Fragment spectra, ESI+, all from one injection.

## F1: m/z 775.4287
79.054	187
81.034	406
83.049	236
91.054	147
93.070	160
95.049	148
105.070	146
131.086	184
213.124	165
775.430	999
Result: By mass alone: 131.086 C10H11+, 105.070 C8H9+, 95.049 C6H7O+, 93.070 C7H9+, 91.054 C7H7+, 83.049 C5H7O+, 81.034 C5H5O+, 79.054 C6H7+. Formula: undetermined. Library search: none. RT 3.3 min.

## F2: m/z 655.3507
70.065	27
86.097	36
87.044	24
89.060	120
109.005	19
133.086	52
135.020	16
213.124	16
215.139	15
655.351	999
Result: By mass alone: 89.060 C4H9O2+, 87.044 C4H7O2+, 86.097 C5H12N+, 70.065 C4H8N+. Formula: undetermined. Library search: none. RT 3.4 min.

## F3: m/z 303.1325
124.076	124	C7H10NO+
138.091	40	C8H12NO+
180.102	526	C10H14NO2+
229.134	177	C14H17N2O+ loss of C2H2O3
257.128	999	C15H17N2O2+ loss of CH2O2
258.112	178	C15H16NO3+ loss of CH3NO
258.133	41
259.144	40
285.123	93	C16H17N2O3+ loss of H2O
303.134	151	C16H19N2O4+ (precursor)
Result: Likely formula C16H18N2O4 ([M+H]+, ion C16H19N2O4+). RT 3.3 min.

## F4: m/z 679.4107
73.065	23
87.044	175	C4H7O2+
89.060	999	C4H9O2+ (piece *CCOCCO)
131.070	41	C6H11O3+
133.086	486
175.097	20
177.112	99	C8H17O4+ (piece *CCOCCOCCOCCO)
Result: Likely HO-PEG15-OH, OCCOCCOCCOCCOCCOCCOCCOCCOCCOCCOCCOCCOCCOCCOCCO (C30H62O16, [M+H]+). Likely class: Organooxygen compounds. RT 3.2 min.
Ranked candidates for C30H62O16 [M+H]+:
  HO-PEG15-OH, OCCOCCOCCOCCOCCOCCOCCOCCOCCOCCOCCOCCOCCOCCOCCO, p=0.86
  something else, p=0.14

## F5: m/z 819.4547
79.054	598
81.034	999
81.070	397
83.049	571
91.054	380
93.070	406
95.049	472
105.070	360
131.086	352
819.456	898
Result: By mass alone: 131.086 C10H11+, 105.070 C8H9+, 95.049 C6H7O+, 93.070 C7H9+, 91.054 C7H7+, 83.049 C5H7O+, 81.070 C6H9+, 81.034 C5H5O+, 79.054 C6H7+. Formula: undetermined. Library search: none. RT 3.4 min.

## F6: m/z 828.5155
73.065	29
87.044	214	C4H7O2+
89.060	999	C4H9O2+ (piece *CCOCCO)
117.091	25
131.070	46	C6H11O3+
133.086	514
175.096	29
177.112	114	C8H17O4+ (piece *CCOCCOCCOCCO)
Result: Likely OCCOCCOCCOCCOCCOCCOCCOCCOCCOCCOCCOCCOCCOCCOCCOCCOCCOCCO (C36H74O19, [M+NH4]+). Likely class: Organooxygen compounds. RT 3.4 min.
Ranked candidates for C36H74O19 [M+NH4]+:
  OCCOCCOCCOCCOCCOCCOCCOCCOCCOCCOCCOCCOCCOCCOCCOCCOCCOCCO, p=0.70
  something else, p=0.30

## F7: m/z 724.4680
73.065	25
87.044	181	C4H7O2+
89.060	999	C4H9O2+
103.039	59	C4H7O3+
131.070	50	C6H11O3+
133.086	560
175.097	26
177.112	143	C8H17O4+
Result: Tentative composition C32H70NO16+. RT 3.2 min.
Ranked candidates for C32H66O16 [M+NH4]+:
  OCCOCCOCCOCCOCCOCCOCCOCCCCOCCOCCOCCOCCOCCOCCOCCO (in silico), p=0.11
  CCOCCOCCOCCOCCOCCOCCOCCOCCOCCOCCOCCOCCOCCOCCOCCO, p=0.04
  something else, p=0.85

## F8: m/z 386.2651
86.096	539	C5H12N+
89.060	101
128.107	999	C7H14NO+
133.086	54
195.185	33
223.180	36
231.170	46	C11H23N2O3+
241.191	475	C13H25N2O2+
242.194	30
269.186	99	C14H25N2O3+
Result: Likely formula C19H35N3O5 ([M+H]+, ion C19H36N3O5+). RT 3.6 min.

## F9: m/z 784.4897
73.065	28
87.044	207	C4H7O2+
89.060	999	C4H9O2+ (piece *CCOCCO)
131.070	51	C6H11O3+
133.086	539
175.096	29
177.112	119	C8H17O4+ (piece *CCOCCOCCOCCO)
Result: Likely HO-PEG17-OH, OCCOCCOCCOCCOCCOCCOCCOCCOCCOCCOCCOCCOCCOCCOCCOCCOCCO (C34H70O18, [M+NH4]+). Likely class: Organooxygen compounds. RT 3.3 min.
Ranked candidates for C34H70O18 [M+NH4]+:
  HO-PEG17-OH, OCCOCCOCCOCCOCCOCCOCCOCCOCCOCCOCCOCCOCCOCCOCCOCCOCCO, p=0.87
  something else, p=0.13

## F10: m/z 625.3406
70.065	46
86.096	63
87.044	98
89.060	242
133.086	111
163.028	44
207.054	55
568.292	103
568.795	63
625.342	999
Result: By mass alone: 89.060 C4H9O2+, 87.044 C4H7O2+, 86.096 C5H12N+, 70.065 C4H8N+. Formula: undetermined. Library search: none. RT 3.7 min.

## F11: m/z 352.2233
86.098	108
89.061	87
136.076	144	C8H10NO+
175.123	491	C11H15N2+
177.139	119	C11H17N2+
193.134	141	C11H17N2O+
288.206	95	C17H26N3O+ loss of CH2O2 + H2O
334.212	999	C18H28N3O3+ loss of H2O
335.216	84
352.221	509	C18H30N3O4+ (precursor)
Result: Likely formula C18H29N3O4 ([M+H]+, ion C18H30N3O4+). Likely class: Carboxylic acids and derivatives. RT 3.4 min.

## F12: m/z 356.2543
69.070	44	C5H9+
86.096	288	C5H12N+
98.096	999	C6H12N+
100.112	322	C6H14N+
155.118	219	C8H15N2O+
183.186	586	C11H23N2+
211.180	774	C12H23N2O+
212.184	48
239.175	269	C13H23N2O2+
243.170	59	C12H23N2O3+
Result: Tentative composition C18H34N3O4+. RT 3.3 min.

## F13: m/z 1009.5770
79.054	500	C6H7+
81.034	999	C5H5O+
81.070	327	C6H9+
83.049	402	C5H7O+
91.054	421	C7H7+
93.070	406	C7H9+
95.049	429	C6H7O+
105.070	297	C8H9+
107.049	296	C7H7O+
131.086	424	C10H11+
Result: Likely OCCOCCOCCOCCOCCOCCOCCOCCOCCOCCOCCOCCOCCOCCOCCOCCOCCOCCOCCOCCOCCOCCO (C44H90O23, [M+Na]+). Likely class: Organooxygen compounds. This ion alone may not settle the call. RT 3.6 min.

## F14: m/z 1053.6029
79.054	405	C6H7+
81.034	999	C5H5O+
81.070	313	C6H9+
83.049	372	C5H7O+
91.054	270	C7H7+
95.049	397	C6H7O+
95.086	249	C7H11+
105.070	340	C8H9+
125.060	284	C7H9O2+
131.086	316	C10H11+
Result: [M+Na]+ of C46H94O24; best candidate, uncertain: OCCOCCOCCOCCOCCOCCOCCOCCOCCOCCOCCOCCOCCOCCOCCOCCOCCOCCOCCOCCOCCOCCOCCO. This ion alone may not settle the call. RT 3.6 min.

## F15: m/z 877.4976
79.054	403	C6H7+
81.034	706	C5H5O+
81.070	262	C6H9+
83.049	396	C5H7O+
91.054	206	C7H7+
93.070	226	C7H9+
95.049	259	C6H7O+
105.070	266	C8H9+
131.086	306	C10H11+
877.499	999	C38H78NaO20+ (precursor)
Result: [M+Na]+ of C38H78O20; best candidate, uncertain: OCCOCCOCCOCCOCCOCCOCCOCCOCCOCCOCCOCCOCCOCCOCCOCCOCCOCCOCCO. Likely class: Organooxygen compounds. This ion alone may not settle the call. RT 3.5 min.

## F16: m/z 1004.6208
73.029	27
73.065	37
87.044	287	C4H7O2+
89.060	999	C4H9O2+ (piece *CCOCCO)
117.091	35
131.070	62	C6H11O3+
133.086	540
175.096	33
177.112	118	C8H17O4+ (piece *CCOCCOCCOCCO)
447.346	30
Result: Likely OCCOCCOCCOCCOCCOCCOCCOCCOCCOCCOCCOCCOCCOCCOCCOCCOCCOCCOCCOCCOCCOCCO (C44H90O23, [M+NH4]+). Likely class: Organooxygen compounds. RT 3.6 min.
Ranked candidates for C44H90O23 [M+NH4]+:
  OCCOCCOCCOCCOCCOCCOCCOCCOCCOCCOCCOCCOCCOCCOCCOCCOCCOCCOCCOCCOCCOCCO, p=0.75
  something else, p=0.25

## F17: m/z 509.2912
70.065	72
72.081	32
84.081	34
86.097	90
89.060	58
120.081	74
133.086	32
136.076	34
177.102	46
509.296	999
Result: By mass alone: 120.081 C8H10N+, 89.060 C4H9O2+, 86.097 C5H12N+, 84.081 C5H10N+, 72.081 C4H10N+, 70.065 C4H8N+. Formula: undetermined. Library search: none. RT 3.2 min.

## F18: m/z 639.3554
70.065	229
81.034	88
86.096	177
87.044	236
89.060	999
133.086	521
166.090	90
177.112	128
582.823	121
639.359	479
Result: By mass alone: 89.060 C4H9O2+, 87.044 C4H7O2+, 86.096 C5H12N+, 81.034 C5H5O+, 70.065 C4H8N+. Formula: undetermined. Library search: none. RT 3.5 min.

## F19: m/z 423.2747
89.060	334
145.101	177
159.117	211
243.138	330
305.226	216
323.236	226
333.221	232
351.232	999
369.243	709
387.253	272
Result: Losses from the precursor: 2 H2O to 387.253, 3 H2O to 369.243. By mass alone: 159.117 C12H15+, 145.101 C11H13+, 89.060 C4H9O2+. Formula: undetermined. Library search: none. RT 3.7 min.

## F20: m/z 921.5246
79.054	573	C6H7+
81.034	999	C5H5O+
81.070	335	C6H9+
83.049	493	C5H7O+
89.060	287	C4H9O2+
91.054	412	C7H7+
95.049	469	C6H7O+
105.070	388	C8H9+
131.086	308	C10H11+
921.525	926	C40H82NaO21+ (precursor)
Result: [M+Na]+ of C40H82O21; best candidate, uncertain: OCCOCCOCCOCCOCCOCCOCCOCCOCCOCCOCCOCCOCCOCCOCCOCCOCCOCCOCCOCCO. This scan alone may not settle the call. RT 3.5 min.
Ranked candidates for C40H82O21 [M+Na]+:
  OCCOCCOCCOCCOCCOCCOCCOCCOCCOCCOCCOCCOCCOCCOCCOCCOCCOCCOCCOCCO, p=0.60
  something else, p=0.40

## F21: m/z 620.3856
57.034	42	C3H5O+
87.044	54	C4H7O2+
89.060	341	C4H9O2+
101.060	999	C5H9O2+
102.063	21
133.086	176
145.086	31
177.112	44	C8H17O4+
Result: [M+NH4]+ of C27H54O14; best candidate, uncertain: CCOC(=O)CCOCCOCCOCCOCCOCCOCCOCCOCCOCCOCCOCCO. RT 3.7 min.
Ranked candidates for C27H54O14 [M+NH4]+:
  CCOC(=O)CCOCCOCCOCCOCCOCCOCCOCCOCCOCCOCCOCCO, p=0.52
  CCC(=O)OCCOCCOCCOCCOCCOCCOCCOCCOCCOCCOCCOCCO (in silico), p=0.03
  something else, p=0.45

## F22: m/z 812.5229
79.054	98	C6H7+
81.034	167	C5H5O+
81.070	78	C6H9+
83.049	96	C5H7O+
87.044	281	C4H7O2+
89.060	999	C4H9O2+
95.049	76	C6H7O+
103.039	341	C4H7O3+
133.086	540
177.112	96	C8H17O4+
Result: Likely formula C36H74O18 ([M+NH4]+, ion C36H78NO18+). This scan alone may not settle the call. RT 3.4 min.
Ranked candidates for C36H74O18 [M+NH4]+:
  CCC(COCCOCCOCCOCCOCCO)(COCCOCCOCCOCCOCCO)COCCOCCOCCOCCOCCO, p=0.26
  CCC(COCCOCCOCCOCCO)(COCCOCCOCCOCCO)COCCOCCOCCOCCOCCOCCOCCO (in silico), p=0.03
  CCC(CO)(COCCOCCOCCOCCOCCOCCOCCO)COCCOCCOCCOCCOCCOCCOCCOCCO (in silico), p=0.03
  something else, p=0.68

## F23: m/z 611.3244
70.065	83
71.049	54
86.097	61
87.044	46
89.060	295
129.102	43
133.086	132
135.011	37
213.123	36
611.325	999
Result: By mass alone: 89.060 C4H9O2+, 87.044 C4H7O2+, 86.097 C5H12N+, 71.049 C4H7O+, 70.065 C4H8N+. Formula: undetermined. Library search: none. RT 3.4 min.

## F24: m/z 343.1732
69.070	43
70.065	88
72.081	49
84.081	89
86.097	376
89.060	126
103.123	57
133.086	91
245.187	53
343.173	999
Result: By mass alone: 103.123 C5H15N2+, 89.060 C4H9O2+, 86.097 C5H12N+, 84.081 C5H10N+, 72.081 C4H10N+, 70.065 C4H8N+, 69.070 C5H9+. Formula: undetermined. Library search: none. RT 3.7 min.

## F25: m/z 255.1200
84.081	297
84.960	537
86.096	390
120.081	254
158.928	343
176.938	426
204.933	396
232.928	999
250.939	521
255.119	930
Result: Reads as inorganic or metal-containing ion. RT 3.4 min.

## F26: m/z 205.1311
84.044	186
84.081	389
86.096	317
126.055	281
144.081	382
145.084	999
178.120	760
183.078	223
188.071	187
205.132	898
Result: Tentative composition C10H18N2NaO+. This scan alone may not settle the call. RT 3.3 min.

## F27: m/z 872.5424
73.065	33
87.044	238	C4H7O2+
89.060	999	C4H9O2+ (piece *CCOCCO)
117.091	26
131.070	54	C6H11O3+
133.086	533
175.096	31
177.112	119	C8H17O4+ (piece *CCOCCOCCOCCO)
Result: Likely OCCOCCOCCOCCOCCOCCOCCOCCOCCOCCOCCOCCOCCOCCOCCOCCOCCOCCOCCO (C38H78O20, [M+NH4]+). Likely class: Organooxygen compounds. RT 3.5 min.
Ranked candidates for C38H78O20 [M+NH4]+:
  OCCOCCOCCOCCOCCOCCOCCOCCOCCOCCOCCOCCOCCOCCOCCOCCOCCOCCOCCO, p=0.73
  something else, p=0.27

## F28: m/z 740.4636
73.065	26
87.044	180	C4H7O2+
89.060	999	C4H9O2+ (piece *CCOCCO)
131.070	54	C6H11O3+
133.086	536
175.096	25
177.112	132	C8H17O4+ (piece *CCOCCOCCOCCO)
Result: Likely HO-PEG16-OH, OCCOCCOCCOCCOCCOCCOCCOCCOCCOCCOCCOCCOCCOCCOCCOCCO (C32H66O17, [M+NH4]+). Likely class: Organooxygen compounds. RT 3.3 min.
Ranked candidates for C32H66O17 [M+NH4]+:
  HO-PEG16-OH, OCCOCCOCCOCCOCCOCCOCCOCCOCCOCCOCCOCCOCCOCCOCCOCCO, p=0.84
  something else, p=0.16

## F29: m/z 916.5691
73.065	31
87.044	271	C4H7O2+
89.060	999	C4H9O2+ (piece *CCOCCO)
107.070	25
117.091	27
131.070	67	C6H11O3+
133.086	552
175.097	37
177.112	130	C8H17O4+ (piece *CCOCCOCCOCCO)
447.347	32
Result: Likely OCCOCCOCCOCCOCCOCCOCCOCCOCCOCCOCCOCCOCCOCCOCCOCCOCCOCCOCCOCCO (C40H82O21, [M+NH4]+). Likely class: Organooxygen compounds. RT 3.5 min.
Ranked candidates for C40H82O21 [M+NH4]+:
  OCCOCCOCCOCCOCCOCCOCCOCCOCCOCCOCCOCCOCCOCCOCCOCCOCCOCCOCCOCCO, p=0.77
  something else, p=0.23

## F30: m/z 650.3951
87.044	999	C4H7O2+
89.060	281	C4H9O2+
131.070	44	C6H11O3+
133.086	158
177.112	36
219.123	26
Result: Likely CC(=O)OCCOCCOCCOCCOCCOCCOCCOCCOCCOCCOCCOCCOCCO (C28H56O15, [M+NH4]+). Likely class: Carboxylic acids and derivatives. RT 3.4 min.
Ranked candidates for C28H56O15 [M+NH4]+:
  CC(=O)OCCOCCOCCOCCOCCOCCOCCOCCOCCOCCOCCOCCOCCO, p=0.75
  something else, p=0.25

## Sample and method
Organism: Homo sapiens
Acquired on: Q Exactive
Study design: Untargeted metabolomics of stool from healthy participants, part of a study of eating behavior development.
Sample: material: stool; clinical group: healthy; extract: ethanol-water (9:1); method: C18 RP-UHPLC, Q Exactive, positive mode
Study: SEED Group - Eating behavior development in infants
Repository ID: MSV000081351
